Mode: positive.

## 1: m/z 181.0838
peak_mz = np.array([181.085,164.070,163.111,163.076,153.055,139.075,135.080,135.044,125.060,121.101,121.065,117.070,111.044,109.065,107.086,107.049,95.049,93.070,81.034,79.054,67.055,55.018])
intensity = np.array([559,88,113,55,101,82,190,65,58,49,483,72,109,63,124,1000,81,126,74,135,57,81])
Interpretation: Low-mass fragments fit 139.075 C8H11O2+, 125.060 C7H9O2+, 111.044 C6H7O2+, 109.065 C7H9O+, 107.049 C7H7O+, 67.055 C5H7+, 55.018 C3H3O+. Ranked ion formulas (unconfirmed): C8H14NaO3+ 0.10. Elutes at 170 s.

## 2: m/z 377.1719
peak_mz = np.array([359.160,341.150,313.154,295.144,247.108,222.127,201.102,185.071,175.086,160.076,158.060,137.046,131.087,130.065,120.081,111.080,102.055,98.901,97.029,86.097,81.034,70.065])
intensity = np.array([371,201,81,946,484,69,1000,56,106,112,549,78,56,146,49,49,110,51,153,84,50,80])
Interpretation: Neutral losses: 2 H2O to 341.150. Low-mass fragments fit 137.046 C5H5N4O+, 130.065 C9H8N+, 102.055 C4H8NO2+, 97.029 C5H5O2+, 86.097 C5H12N+, 70.065 C4H8N+. Ranked ion formulas (unconfirmed): C19H25N2O6+ 0.37. Elutes at 171 s.

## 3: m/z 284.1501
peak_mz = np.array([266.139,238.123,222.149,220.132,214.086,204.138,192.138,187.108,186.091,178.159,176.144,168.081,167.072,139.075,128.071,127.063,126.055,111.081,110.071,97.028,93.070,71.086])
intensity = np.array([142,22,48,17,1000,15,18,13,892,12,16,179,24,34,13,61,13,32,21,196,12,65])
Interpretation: Neutral losses: H2O to 266.139. Ranked ion formulas (unconfirmed): C14H22NO5+ 0.87. The first would be C14H21NO5 as [M+H]+. Assuming C14H22NO5+: main product ions: 266.139 C14H20NO4+, 222.149 C13H20NO2+, 214.086 C13H12NO2+, 186.091 C12H12NO+, 168.081 C12H10N+, 97.028 C5H5O2+, 71.086 C5H11+. Elutes at 180 s.

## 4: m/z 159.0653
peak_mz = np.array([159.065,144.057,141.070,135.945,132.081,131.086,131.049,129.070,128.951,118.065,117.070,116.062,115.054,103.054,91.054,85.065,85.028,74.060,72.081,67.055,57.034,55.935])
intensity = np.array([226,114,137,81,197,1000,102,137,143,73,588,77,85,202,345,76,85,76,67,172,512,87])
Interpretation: Ion formula C7H11O4+; adduct and structure open. A better scan would help confirm this. Elutes at 181 s.

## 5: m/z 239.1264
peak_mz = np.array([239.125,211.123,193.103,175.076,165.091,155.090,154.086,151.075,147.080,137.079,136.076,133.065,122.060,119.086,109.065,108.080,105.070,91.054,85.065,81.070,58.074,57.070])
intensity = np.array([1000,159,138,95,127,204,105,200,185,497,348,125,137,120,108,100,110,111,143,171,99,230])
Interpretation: Low-mass fragments fit 165.091 C10H13O2+, 151.075 C9H11O2+, 119.086 C9H11+, 109.065 C7H9O+, 108.080 C7H10N+, 105.070 C8H9+, 91.054 C7H7+, 85.065 C5H9O+, 81.070 C6H9+, 57.070 C4H9+. Commonly read as 91.054 (benzyl or tropylium), though other structures fit. Elutes at 185 s.

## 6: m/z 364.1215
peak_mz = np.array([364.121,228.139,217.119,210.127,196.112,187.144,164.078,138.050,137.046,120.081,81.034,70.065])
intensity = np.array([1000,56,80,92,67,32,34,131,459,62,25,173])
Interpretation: Low-mass fragments fit 137.046 C5H5N4O+, 120.081 C8H10N+, 81.034 C5H5O+, 70.065 C4H8N+. Commonly read as 70.065 (proline immonium), though other structures fit. Elutes at 186 s.

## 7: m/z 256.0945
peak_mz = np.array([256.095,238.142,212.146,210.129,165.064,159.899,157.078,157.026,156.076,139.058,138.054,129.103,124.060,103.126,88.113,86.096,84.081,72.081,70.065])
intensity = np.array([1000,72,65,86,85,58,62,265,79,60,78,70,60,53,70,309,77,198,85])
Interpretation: C13H15NNaO3+; most likely C13H15NO3 as [M+Na]+. No structure assigned. This ion alone may not settle the call. Estimated probability 0.80. Elutes at 186 s.
Peak assignments: m/z 256.095 C13H15NNaO3+ (precursor); m/z 157.026 C8H6NaO2+; m/z 138.054 C7H8NO2+; m/z 86.096 C5H12N+; m/z 84.081 C5H10N+; m/z 72.081 C4H10N+; m/z 70.065 C4H8N+

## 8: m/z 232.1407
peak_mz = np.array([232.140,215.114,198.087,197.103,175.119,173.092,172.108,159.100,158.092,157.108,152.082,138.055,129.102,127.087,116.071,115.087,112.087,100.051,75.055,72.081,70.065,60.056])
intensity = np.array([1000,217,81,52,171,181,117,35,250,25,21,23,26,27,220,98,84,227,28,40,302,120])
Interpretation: Tentatively Gly-Arg, N=C(N)NCCCC(NC(=O)CN)C(=O)O or a related isomer (C8H17N5O3, [M+H]+). Estimated probability 0.52. Elutes at 186 s.
Peak assignments: m/z 232.140 C8H18N5O3+ (precursor); m/z 215.114 C8H15N4O3+; m/z 197.103 C8H13N4O2+; m/z 175.119 C6H15N4O2+; m/z 173.092 C7H13N2O3+; m/z 172.108 C7H14N3O2+; m/z 158.092 C6H12N3O2+; m/z 157.108 C6H13N4O+; m/z 152.082 C7H10N3O+; m/z 129.102 C6H13N2O+; m/z 127.087 C6H11N2O+; m/z 116.071 C5H10NO2+; m/z 115.087 C5H11N2O+; m/z 112.087 C5H10N3+; m/z 100.051 C3H6N3O+; m/z 75.055 C2H7N2O+; m/z 72.081 C4H10N+; m/z 70.065 C4H8N+
Structure candidates for C8H17N5O3 [M+H]+, most likely first: 42% Gly-Arg, N=C(N)NCCCC(NC(=O)CN)C(=O)O; 3% Arginylglycine, N=C(N)NCCCC(N)C(=O)NCC(=O)O; 55% something else

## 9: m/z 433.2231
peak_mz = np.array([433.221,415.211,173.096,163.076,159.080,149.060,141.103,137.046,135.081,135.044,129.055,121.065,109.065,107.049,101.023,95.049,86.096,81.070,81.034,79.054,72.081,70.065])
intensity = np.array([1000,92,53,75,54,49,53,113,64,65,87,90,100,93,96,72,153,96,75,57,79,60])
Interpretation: Ranked ion formulas (unconfirmed): C25H29N4O3+ 0.64; C17H33N6O5S+ 0.10. The first would be C25H28N4O3 as [M+H]+. Assuming C25H29N4O3+: fragment formulas: 173.096 C12H13O+, 163.076 C10H11O2+, 159.080 C11H11O+, 149.060 C9H9O2+, 141.103 C7H13N2O+, 137.046 C5H5N4O+, 135.081 C9H11O+, 135.044 C8H7O2+, 129.055 C6H9O3+, 121.065 C8H9O+, 109.065 C7H9O+, 107.049 C7H7O+, 101.023 C4H5O3+, 95.049 C6H7O+, 86.096 C5H12N+, 81.070 C6H9+, 81.034 C5H5O+, 79.054 C6H7+, 72.081 C4H10N+, 70.065 C4H8N+. Elutes at 189 s.

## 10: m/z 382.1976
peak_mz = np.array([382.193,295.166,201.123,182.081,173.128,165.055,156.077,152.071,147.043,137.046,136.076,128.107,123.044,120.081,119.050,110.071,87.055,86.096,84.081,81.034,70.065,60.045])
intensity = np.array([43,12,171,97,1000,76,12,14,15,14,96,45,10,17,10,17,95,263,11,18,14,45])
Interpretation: C18H28N3O6+; most likely C18H27N3O6 as [M+H]+. No structure assigned. Estimated probability 0.98. Elutes at 190 s.
Peak assignments: m/z 382.193 C18H28N3O6+ (precursor); m/z 201.123 C9H17N2O3+; m/z 182.081 C9H12NO3+; m/z 173.128 C8H17N2O2+; m/z 165.055 C9H9O3+; m/z 136.076 C8H10NO+; m/z 128.107 C7H14NO+; m/z 87.055 C3H7N2O+; m/z 86.096 C5H12N+; m/z 60.045 C2H6NO+
Structure candidates for C18H27N3O6 [M+H]+, most likely first: 30% Ser-Leu-Tyr, CC(C)CC(NC(=O)C(N)CO)C(=O)NC(Cc1ccc(O)cc1)C(=O)O; 12% Ser-Ile-Tyr, CCC(C)C(NC(=O)C(N)CO)C(=O)NC(Cc1ccc(O)cc1)C(=O)O; 58% something else

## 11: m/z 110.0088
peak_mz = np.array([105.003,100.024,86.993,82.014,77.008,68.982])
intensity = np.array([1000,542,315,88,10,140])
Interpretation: Probably not a sample metabolite as such: magnesium adduct ion, MgC3H4NO2+. Estimated probability 0.97. Elutes at 193 s.

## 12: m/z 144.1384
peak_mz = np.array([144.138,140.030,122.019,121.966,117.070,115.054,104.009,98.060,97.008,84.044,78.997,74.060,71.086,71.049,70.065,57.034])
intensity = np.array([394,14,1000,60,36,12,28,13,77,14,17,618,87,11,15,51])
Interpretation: C8H18NO+; most likely C8H17NO as [M+H]+. No structure assigned. Elutes at 193 s.

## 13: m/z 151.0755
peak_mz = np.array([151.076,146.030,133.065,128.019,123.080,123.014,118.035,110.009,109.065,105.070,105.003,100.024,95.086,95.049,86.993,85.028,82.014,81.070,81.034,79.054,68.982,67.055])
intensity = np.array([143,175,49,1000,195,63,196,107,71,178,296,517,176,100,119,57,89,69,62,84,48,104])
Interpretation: Ion formula probably C9H11O2+. Much of the strong signal is not assigned to this ion. Elutes at 193 s.

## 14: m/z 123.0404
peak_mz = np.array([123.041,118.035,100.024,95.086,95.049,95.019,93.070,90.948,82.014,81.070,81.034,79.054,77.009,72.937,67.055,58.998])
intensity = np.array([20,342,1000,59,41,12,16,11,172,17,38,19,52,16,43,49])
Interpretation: Probably not a sample metabolite as such: magnesium adduct ion, MgC4H7N2O+. Estimated probability 0.92. Elutes at 194 s.

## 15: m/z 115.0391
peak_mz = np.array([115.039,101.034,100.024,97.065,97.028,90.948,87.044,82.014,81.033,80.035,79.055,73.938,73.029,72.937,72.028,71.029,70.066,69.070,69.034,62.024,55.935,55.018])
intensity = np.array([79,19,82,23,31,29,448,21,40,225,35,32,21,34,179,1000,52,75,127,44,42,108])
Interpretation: Ion formula C5H7O3+; adduct and structure open. Much of the strong signal is not assigned to this ion. Elutes at 194 s.

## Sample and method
Source given for the study: environmental samples
MS platform: Q Exactive
Study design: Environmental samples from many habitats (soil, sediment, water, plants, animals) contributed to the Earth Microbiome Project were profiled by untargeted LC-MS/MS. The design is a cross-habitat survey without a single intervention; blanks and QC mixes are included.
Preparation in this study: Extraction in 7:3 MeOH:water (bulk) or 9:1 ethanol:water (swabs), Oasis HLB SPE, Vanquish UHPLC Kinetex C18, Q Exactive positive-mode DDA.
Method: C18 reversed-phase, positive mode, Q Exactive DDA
Dataset: Earth Microbiome Project - EMP500 - Metabolomics v2 - Q-Exactive
